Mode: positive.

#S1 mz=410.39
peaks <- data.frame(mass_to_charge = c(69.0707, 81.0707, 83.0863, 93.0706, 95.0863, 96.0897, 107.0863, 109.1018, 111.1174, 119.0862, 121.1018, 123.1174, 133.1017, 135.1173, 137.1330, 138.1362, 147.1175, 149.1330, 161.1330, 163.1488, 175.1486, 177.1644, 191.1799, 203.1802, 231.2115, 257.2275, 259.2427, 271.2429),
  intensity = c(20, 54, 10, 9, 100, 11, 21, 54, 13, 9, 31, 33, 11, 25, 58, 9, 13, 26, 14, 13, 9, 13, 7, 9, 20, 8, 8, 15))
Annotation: Fragments with one fitting formula: 163.1488 C12H19+, 161.1330 C12H17+, 149.1330 C11H17+, 137.1330 C10H17+, 123.1174 C9H15+, 119.0862 C9H11+, 111.1174 C8H15+, 109.1018 C8H13+, 107.0863 C8H11+, 95.0863 C7H11+, 93.0706 C7H9+, 83.0863 C6H11+, 81.0707 C6H9+, 69.0707 C5H9+. Retention time: 10.4 min.

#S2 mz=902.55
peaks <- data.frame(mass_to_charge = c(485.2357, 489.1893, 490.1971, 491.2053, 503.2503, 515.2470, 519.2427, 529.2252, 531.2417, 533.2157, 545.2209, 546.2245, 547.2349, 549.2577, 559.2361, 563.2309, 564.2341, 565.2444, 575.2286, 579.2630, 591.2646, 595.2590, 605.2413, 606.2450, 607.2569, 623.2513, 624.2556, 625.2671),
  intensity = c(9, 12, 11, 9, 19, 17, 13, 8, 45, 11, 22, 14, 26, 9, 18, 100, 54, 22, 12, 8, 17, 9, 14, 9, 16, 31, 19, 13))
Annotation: Tentative composition C55H73N4O7+. What was isolated is the M+1 isotope of that ion. Retention time: 10.4 min.

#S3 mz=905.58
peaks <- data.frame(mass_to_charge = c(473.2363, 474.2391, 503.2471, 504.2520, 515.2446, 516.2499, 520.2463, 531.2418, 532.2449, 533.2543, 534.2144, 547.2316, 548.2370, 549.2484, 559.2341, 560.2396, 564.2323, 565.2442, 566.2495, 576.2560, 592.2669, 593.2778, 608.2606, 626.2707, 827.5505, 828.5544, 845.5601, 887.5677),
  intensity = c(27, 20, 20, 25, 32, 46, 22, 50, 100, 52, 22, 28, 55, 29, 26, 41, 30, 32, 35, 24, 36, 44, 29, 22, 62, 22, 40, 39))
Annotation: Unknown. Retention time: 10.4 min.

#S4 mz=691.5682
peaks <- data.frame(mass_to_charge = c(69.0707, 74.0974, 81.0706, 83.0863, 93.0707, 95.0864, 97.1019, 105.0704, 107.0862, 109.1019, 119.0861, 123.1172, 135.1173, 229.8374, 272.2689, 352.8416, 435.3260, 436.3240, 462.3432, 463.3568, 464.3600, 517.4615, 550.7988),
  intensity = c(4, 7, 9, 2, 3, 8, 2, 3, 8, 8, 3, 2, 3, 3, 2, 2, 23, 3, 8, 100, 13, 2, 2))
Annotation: Fragments with one fitting formula: 109.1019 C8H13+, 107.0862 C8H11+, 95.0864 C7H11+, 81.0706 C6H9+, 74.0974 C4H12N+. Retention time: 10.4 min.

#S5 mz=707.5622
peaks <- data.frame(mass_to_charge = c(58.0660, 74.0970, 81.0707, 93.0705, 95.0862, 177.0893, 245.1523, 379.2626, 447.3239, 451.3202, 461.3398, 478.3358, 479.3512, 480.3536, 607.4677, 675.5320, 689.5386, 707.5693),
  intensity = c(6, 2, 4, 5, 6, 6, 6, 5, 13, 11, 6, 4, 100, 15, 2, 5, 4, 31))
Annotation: Fragments with one fitting formula: 95.0862 C7H11+, 58.0660 C3H8N+. Retention time: 10.4 min.

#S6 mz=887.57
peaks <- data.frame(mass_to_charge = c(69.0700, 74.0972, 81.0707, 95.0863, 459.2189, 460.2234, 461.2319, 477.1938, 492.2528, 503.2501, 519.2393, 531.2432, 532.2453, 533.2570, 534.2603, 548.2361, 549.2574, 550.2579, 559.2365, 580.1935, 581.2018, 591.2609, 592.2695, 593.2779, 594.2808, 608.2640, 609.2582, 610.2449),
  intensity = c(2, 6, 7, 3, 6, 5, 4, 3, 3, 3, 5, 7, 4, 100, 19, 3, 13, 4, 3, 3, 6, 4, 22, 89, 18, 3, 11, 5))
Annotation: Fragments with one fitting formula: 81.0707 C6H9+, 74.0972 C4H12N+. Retention time: 10.4 min.

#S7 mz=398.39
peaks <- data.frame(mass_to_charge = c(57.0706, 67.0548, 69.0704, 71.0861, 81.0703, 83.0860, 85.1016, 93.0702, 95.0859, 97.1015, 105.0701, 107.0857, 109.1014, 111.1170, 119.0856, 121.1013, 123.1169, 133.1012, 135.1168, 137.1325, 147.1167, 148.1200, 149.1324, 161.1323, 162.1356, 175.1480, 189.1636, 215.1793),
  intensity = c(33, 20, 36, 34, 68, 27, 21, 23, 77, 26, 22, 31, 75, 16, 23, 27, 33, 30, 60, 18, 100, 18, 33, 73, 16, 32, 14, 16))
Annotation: Fragments with one fitting formula: 161.1323 C12H17+, 149.1324 C11H17+, 137.1325 C10H17+, 123.1169 C9H15+, 119.0856 C9H11+, 111.1170 C8H15+, 109.1014 C8H13+, 107.0857 C8H11+, 105.0701 C8H9+, 97.1015 C7H13+, 95.0859 C7H11+, 93.0702 C7H9+, 85.1016 C6H13+, 83.0860 C6H11+, 81.0703 C6H9+, 71.0861 C5H11+, 69.0704 C5H9+, 67.0548 C5H7+, 57.0706 C4H9+. Retention time: 10.4 min.

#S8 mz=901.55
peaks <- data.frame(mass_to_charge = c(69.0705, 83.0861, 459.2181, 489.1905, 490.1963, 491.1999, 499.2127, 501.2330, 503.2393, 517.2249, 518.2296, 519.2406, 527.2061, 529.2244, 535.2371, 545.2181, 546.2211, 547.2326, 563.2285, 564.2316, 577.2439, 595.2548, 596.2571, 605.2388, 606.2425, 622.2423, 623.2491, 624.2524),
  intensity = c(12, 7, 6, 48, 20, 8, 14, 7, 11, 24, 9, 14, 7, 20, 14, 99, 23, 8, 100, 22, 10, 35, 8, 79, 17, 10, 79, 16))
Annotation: Fragments with one fitting formula: 83.0861 C6H11+, 69.0705 C5H9+. Retention time: 10.4 min.

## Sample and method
Species: Euphorbiaceae
Acquired on: Q-Exactive Plus
Preparation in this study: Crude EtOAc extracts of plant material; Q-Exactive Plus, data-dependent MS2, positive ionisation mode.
Method: Q-Exactive Plus, ddMS2, positive mode
Extract: ethyl acetate
Material: plant crude extract
Setting: New Caledonia
Study: New Caledonian Euphorbiaceae part1
